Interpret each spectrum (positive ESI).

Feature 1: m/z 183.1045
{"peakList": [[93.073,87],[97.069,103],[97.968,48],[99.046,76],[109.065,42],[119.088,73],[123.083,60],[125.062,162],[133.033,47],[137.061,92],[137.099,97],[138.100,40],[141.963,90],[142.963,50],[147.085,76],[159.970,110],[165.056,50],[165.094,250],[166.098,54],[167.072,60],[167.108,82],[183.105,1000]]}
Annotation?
Tentative composition C10H15O3+. It comes off at 1.6 min.

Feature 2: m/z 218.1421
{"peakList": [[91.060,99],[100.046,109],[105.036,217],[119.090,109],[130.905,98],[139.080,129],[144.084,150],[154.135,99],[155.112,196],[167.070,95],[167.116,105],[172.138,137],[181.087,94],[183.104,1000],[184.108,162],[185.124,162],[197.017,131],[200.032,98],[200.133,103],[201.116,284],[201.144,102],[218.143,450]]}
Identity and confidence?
The ion is C10H20NO4+. A better scan would help confirm this. It comes off at 1.6 min.

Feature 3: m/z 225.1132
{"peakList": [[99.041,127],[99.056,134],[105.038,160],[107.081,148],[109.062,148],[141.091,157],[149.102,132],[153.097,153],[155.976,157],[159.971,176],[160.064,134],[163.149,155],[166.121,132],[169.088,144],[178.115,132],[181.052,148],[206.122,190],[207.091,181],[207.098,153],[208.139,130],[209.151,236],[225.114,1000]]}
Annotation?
Tentative composition C12H17O4+. A better scan would help confirm this. Some main peaks are unassigned, so the spectrum may be mixed. It comes off at 1.6 min.

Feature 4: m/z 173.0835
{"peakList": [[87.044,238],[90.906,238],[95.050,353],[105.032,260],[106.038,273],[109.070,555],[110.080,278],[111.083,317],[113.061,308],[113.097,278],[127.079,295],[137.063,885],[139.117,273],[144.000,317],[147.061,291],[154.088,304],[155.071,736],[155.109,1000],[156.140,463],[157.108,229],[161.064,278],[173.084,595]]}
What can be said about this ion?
Tentative composition C8H13O4+. A better scan would help confirm this. Some main peaks are unassigned, so the spectrum may be mixed. It comes off at 1.6 min.

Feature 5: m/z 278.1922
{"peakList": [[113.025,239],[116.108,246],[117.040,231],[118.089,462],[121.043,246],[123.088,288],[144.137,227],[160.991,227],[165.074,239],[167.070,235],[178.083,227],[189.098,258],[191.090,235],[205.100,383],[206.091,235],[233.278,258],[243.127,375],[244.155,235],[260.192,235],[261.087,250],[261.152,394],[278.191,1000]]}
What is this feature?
Tentative composition C20H24N+. A better scan would help confirm this. Some main peaks are unassigned, so the spectrum may be mixed. It comes off at 1.6 min.

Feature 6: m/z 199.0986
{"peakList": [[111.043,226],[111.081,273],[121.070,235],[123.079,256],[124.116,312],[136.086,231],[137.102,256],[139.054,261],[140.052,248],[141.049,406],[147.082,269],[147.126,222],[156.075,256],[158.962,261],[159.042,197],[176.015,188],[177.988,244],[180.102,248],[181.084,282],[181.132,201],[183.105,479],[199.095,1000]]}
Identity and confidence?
Low-mass fragments fit 147.126 C5H15N4O+. It comes off at 1.6 min.

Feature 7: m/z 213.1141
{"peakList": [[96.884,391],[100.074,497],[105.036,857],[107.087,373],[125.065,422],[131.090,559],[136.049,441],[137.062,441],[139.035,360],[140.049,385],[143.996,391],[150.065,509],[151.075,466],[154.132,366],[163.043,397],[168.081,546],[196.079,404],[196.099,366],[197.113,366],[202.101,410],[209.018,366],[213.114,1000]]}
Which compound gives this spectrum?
Tentative composition C11H17O4+. Some main peaks are unassigned, so the spectrum may be mixed. It comes off at 1.6 min.

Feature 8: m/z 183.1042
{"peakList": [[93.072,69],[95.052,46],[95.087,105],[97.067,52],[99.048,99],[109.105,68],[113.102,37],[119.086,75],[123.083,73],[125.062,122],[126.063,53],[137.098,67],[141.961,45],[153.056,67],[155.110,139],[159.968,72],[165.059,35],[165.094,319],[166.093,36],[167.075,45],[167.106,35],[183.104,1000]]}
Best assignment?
The ion is C10H15O3+. A better scan would help confirm this. It comes off at 1.6 min.

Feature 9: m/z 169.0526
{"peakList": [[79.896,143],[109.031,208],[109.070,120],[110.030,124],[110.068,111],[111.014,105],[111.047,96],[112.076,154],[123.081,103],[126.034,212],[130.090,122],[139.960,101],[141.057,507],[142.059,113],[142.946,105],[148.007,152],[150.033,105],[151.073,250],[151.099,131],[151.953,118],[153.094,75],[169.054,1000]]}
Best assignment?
Losses from the precursor: CO to 141.057, C2H4O2 to 109.031. It comes off at 1.7 min.

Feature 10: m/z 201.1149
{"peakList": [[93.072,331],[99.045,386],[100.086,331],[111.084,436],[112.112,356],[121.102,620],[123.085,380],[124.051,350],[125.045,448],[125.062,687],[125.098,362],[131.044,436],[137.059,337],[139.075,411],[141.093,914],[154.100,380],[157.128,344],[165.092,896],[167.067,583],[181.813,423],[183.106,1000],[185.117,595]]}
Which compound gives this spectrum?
Tentative composition C10H17O4+. A better scan would help confirm this. It comes off at 1.7 min.

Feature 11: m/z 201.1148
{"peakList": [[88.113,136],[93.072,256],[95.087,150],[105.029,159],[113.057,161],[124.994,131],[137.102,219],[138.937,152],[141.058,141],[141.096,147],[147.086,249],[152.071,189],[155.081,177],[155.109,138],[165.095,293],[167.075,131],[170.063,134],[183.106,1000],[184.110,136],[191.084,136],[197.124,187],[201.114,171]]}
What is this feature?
Tentative composition C10H17O4+. A better scan would help confirm this. It comes off at 1.7 min.

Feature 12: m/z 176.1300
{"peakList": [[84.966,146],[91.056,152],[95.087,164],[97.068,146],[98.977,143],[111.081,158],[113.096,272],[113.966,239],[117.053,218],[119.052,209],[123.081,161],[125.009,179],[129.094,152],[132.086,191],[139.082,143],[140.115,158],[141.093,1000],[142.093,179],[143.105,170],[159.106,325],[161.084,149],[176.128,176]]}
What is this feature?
The ion is C8H18NO3+. Some main peaks are unassigned, so the spectrum may be mixed. It comes off at 1.7 min.

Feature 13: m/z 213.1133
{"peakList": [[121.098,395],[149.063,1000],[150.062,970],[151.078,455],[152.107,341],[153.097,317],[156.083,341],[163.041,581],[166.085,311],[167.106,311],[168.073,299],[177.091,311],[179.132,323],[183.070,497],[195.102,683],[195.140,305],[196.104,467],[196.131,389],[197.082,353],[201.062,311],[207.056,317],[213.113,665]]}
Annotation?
Tentative composition C11H17O4+. Some main peaks are unassigned, so the spectrum may be mixed. It comes off at 1.7 min.

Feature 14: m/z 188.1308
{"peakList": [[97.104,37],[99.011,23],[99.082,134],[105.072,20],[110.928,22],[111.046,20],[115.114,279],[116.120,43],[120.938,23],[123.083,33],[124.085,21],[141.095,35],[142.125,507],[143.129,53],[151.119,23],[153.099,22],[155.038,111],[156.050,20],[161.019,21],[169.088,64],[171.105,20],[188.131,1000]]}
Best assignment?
C9H18NO3+; most likely C9H17NO3 as [M+H]+. No structure assigned. Estimated probability 0.81. It comes off at 1.7 min.
Peaks:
  99.082 C6H11O+
  111.046 C6H7O2+
  115.114 C7H15O+
  142.125 C8H16NO+
  188.131 precursor

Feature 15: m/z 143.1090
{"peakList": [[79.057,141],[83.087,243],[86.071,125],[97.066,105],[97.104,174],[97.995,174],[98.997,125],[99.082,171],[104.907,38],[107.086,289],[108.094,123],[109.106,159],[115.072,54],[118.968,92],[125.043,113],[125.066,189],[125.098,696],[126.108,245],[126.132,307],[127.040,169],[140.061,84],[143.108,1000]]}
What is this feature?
C8H15O2+; most likely C8H14O2 as [M+H]+. No structure assigned. It comes off at 1.7 min.

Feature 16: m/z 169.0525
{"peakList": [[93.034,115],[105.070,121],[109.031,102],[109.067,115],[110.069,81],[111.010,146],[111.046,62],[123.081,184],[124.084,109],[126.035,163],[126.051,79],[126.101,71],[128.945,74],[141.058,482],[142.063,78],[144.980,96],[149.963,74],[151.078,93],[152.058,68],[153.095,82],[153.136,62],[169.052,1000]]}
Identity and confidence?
The ion is C8H9O4+. A better scan would help confirm this. It comes off at 1.7 min.

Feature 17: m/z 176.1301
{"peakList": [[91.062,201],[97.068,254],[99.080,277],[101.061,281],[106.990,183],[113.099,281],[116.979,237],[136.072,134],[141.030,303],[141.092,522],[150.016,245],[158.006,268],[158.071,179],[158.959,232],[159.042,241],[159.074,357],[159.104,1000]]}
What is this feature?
The ion is C8H18NO3+. Some main peaks are unassigned, so the spectrum may be mixed. It comes off at 1.7 min.

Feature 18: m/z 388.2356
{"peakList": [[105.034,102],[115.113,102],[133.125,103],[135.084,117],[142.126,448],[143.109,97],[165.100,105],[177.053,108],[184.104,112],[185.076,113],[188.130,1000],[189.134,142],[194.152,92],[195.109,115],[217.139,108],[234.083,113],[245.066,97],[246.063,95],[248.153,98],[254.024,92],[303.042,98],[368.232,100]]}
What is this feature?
Tentative composition C19H34NO7+. Estimated probability 0.54. It comes off at 1.7 min.
Peaks:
  105.034 C7H5O+
  115.113 C7H15O+
  133.125 C7H17O2+
  143.109 C8H15O2+
  188.130 C9H18NO3+
  245.066 C10H13O7+
  246.063 C9H12NO7+
  248.153 C11H22NO5+

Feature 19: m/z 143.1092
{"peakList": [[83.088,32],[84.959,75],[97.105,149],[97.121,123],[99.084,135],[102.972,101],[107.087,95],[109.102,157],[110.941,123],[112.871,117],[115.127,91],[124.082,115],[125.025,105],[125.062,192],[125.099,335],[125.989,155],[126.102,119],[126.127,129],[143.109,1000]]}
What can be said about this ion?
Tentative composition C8H15O2+. A better scan would help confirm this. It comes off at 1.7 min.

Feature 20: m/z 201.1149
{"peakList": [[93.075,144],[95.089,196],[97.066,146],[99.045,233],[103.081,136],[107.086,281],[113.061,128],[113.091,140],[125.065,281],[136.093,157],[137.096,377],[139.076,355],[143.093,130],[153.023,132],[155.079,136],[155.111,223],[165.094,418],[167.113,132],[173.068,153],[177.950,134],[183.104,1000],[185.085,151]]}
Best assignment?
Tentative composition C10H17O4+. It comes off at 1.7 min.

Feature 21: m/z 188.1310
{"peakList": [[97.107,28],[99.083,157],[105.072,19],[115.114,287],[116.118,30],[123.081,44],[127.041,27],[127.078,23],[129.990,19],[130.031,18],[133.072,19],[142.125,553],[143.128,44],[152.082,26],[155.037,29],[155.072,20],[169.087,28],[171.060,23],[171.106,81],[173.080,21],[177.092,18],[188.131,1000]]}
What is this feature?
C9H18NO3+; most likely C9H17NO3 as [M+H]+. No structure assigned. A better scan would help confirm this. Estimated probability 0.73. It comes off at 1.8 min.
Peaks:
  99.083 C6H11O+
  115.114 C7H15O+
  123.081 C8H11O+
  142.125 C8H16NO+
  188.131 precursor

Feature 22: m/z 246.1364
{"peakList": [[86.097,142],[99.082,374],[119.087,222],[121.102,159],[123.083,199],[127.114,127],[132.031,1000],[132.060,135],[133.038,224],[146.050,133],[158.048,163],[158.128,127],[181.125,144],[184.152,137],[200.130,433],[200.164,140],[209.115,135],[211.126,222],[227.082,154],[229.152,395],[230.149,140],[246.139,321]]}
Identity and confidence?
Tentative composition C11H20NO5+. A better scan would help confirm this. It comes off at 1.8 min.

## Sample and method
Organism: Homo sapiens
Acquired on: maXis
Preparation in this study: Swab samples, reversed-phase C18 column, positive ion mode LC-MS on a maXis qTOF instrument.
Method: C18 column, positive mode, maXis
Material: swab, mouth
Project: Surferbiome Morocco
